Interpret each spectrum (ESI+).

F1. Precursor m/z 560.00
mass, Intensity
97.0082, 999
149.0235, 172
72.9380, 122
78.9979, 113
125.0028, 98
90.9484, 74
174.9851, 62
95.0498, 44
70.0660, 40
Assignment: Likely inorganic or metal-containing ion. A better scan would help confirm this. Estimated probability 0.78. Eluted at 16.9 min.

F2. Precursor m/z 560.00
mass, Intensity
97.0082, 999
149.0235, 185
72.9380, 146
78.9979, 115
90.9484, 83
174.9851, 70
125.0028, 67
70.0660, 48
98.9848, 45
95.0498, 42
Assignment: Likely inorganic or metal-containing ion. A better scan would help confirm this. Estimated probability 0.78. Eluted at 16.9 min.

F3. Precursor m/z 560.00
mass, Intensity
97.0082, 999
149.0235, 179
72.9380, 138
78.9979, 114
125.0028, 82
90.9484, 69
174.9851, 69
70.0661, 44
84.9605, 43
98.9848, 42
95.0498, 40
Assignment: Likely inorganic or metal-containing ion. A better scan would help confirm this. Estimated probability 0.78. Eluted at 16.9 min.

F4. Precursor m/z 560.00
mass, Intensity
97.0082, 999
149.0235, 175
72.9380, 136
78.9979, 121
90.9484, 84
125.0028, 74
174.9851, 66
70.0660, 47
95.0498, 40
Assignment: Likely inorganic or metal-containing ion. A better scan would help confirm this. Estimated probability 0.78. Eluted at 17.0 min.

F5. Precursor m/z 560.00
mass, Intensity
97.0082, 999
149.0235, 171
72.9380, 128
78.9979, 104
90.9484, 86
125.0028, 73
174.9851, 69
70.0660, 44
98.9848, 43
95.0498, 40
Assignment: Likely inorganic or metal-containing ion. A better scan would help confirm this. Estimated probability 0.78. Eluted at 17.0 min.

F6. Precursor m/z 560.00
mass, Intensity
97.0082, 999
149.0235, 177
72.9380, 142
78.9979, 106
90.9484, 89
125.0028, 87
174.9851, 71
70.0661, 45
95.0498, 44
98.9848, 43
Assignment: Likely inorganic or metal-containing ion. A better scan would help confirm this. Estimated probability 0.78. Eluted at 17.0 min.

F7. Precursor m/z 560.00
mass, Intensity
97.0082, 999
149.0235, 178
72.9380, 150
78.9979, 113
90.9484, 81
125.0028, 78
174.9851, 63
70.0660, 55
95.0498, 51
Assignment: Likely inorganic or metal-containing ion. A better scan would help confirm this. Estimated probability 0.78. Eluted at 17.0 min.

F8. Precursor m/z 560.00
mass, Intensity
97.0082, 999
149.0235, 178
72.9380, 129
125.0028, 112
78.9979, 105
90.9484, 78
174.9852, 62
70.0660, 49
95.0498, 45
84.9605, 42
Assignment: Likely inorganic or metal-containing ion. A better scan would help confirm this. Estimated probability 0.78. Eluted at 17.0 min.

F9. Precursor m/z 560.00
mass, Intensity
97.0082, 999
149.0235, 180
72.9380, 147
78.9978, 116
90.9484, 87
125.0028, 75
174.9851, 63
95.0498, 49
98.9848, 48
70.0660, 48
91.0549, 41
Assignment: Likely inorganic or metal-containing ion. A better scan would help confirm this. Estimated probability 0.78. Eluted at 17.1 min.

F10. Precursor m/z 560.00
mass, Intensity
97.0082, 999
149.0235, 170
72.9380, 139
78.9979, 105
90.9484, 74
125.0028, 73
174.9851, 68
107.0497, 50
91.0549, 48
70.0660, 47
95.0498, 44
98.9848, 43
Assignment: Likely inorganic or metal-containing ion. A better scan would help confirm this. Estimated probability 0.78. Eluted at 17.1 min.

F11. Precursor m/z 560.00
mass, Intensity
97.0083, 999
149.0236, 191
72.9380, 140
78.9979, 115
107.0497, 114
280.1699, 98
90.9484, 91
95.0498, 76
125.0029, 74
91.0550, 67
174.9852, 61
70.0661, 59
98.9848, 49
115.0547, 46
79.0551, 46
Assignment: Likely inorganic or metal-containing ion. A better scan would help confirm this. Estimated probability 0.78. Eluted at 17.1 min.

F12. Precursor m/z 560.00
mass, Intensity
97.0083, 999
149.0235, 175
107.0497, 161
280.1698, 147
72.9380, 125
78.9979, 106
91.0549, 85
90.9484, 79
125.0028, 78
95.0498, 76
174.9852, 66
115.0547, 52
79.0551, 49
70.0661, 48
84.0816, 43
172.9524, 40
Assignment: Likely inorganic or metal-containing ion. A better scan would help confirm this. Estimated probability 0.78. Eluted at 17.1 min.

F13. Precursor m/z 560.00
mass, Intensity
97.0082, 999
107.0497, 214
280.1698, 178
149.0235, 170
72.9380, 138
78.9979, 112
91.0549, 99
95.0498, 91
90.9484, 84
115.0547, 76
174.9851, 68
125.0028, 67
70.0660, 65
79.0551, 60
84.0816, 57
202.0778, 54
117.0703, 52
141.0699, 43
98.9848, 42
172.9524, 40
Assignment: Likely inorganic or metal-containing ion. A better scan would help confirm this. Estimated probability 0.78. Eluted at 17.2 min.

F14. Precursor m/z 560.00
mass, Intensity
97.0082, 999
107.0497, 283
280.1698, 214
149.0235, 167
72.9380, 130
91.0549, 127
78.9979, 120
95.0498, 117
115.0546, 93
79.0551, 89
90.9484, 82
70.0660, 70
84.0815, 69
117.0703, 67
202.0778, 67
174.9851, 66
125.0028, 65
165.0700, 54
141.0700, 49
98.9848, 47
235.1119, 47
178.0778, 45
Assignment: Likely inorganic or metal-containing ion. A better scan would help confirm this. Estimated probability 0.78. Eluted at 17.2 min.

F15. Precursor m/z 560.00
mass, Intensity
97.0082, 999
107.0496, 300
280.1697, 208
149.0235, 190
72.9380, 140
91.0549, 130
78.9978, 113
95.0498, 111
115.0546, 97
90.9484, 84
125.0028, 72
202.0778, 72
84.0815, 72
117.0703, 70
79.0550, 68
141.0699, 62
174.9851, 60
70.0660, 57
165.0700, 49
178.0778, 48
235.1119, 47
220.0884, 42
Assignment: Likely inorganic or metal-containing ion. A better scan would help confirm this. Estimated probability 0.78. Eluted at 17.2 min.

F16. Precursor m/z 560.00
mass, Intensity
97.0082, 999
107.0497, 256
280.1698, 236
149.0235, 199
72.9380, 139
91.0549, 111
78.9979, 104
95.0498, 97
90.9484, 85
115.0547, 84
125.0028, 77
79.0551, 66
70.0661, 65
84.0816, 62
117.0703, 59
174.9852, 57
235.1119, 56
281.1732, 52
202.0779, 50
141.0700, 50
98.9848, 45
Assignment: Likely inorganic or metal-containing ion. A better scan would help confirm this. Estimated probability 0.78. Eluted at 17.2 min.

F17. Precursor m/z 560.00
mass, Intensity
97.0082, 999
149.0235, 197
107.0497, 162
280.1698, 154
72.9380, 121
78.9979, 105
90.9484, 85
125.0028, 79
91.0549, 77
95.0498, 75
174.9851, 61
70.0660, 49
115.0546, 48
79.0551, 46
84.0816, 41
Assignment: Likely inorganic or metal-containing ion. A better scan would help confirm this. Estimated probability 0.78. Eluted at 17.3 min.

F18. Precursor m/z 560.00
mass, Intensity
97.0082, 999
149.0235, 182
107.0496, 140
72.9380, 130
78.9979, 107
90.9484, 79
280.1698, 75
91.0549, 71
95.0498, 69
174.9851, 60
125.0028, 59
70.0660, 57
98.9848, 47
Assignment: Likely inorganic or metal-containing ion. A better scan would help confirm this. Estimated probability 0.78. Eluted at 17.3 min.

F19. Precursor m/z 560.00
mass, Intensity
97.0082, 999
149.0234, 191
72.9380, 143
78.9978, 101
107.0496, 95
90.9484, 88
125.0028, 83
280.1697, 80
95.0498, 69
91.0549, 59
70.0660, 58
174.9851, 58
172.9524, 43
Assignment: Likely inorganic or metal-containing ion. A better scan would help confirm this. Estimated probability 0.78. Eluted at 17.3 min.

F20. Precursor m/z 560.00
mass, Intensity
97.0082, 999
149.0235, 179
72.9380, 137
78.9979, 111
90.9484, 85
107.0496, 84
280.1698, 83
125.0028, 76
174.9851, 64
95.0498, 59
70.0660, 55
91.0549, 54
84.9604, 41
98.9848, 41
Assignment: Likely inorganic or metal-containing ion. A better scan would help confirm this. Estimated probability 0.78. Eluted at 17.3 min.

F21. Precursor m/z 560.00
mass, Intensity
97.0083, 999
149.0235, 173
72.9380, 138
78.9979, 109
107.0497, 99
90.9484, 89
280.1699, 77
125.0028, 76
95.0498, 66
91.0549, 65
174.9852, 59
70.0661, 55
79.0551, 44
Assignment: Likely inorganic or metal-containing ion. A better scan would help confirm this. Estimated probability 0.78. Eluted at 17.3 min.

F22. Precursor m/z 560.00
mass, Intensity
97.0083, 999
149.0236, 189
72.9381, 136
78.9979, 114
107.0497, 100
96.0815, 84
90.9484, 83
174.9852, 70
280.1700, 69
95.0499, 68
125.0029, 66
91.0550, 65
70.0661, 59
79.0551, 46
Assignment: Likely inorganic or metal-containing ion. A better scan would help confirm this. Estimated probability 0.78. Eluted at 17.4 min.

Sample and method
Mass spectrometer: Q Exactive
Run type: standard
Dataset: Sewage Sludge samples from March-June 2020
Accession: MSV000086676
